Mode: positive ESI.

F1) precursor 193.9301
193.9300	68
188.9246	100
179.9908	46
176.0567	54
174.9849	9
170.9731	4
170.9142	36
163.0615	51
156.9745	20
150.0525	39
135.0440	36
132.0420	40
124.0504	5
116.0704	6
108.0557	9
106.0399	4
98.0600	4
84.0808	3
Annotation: Reads as inorganic or metal-containing ion. A better scan would help confirm this. Elutes at 0.4 min.

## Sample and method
Sample origin: Escherichia coli
Instrument: Q Exactive
Preparation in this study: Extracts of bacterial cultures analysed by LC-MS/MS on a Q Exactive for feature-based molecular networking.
Strain: Nissle
Title: LC-MS viewer Example Data E. coli Nissel
Keywords: LC-MS viewer, Feature-based Molecular Networking, Metabolomics, Test Data, KO Mutant, E. coli Nissel
Repository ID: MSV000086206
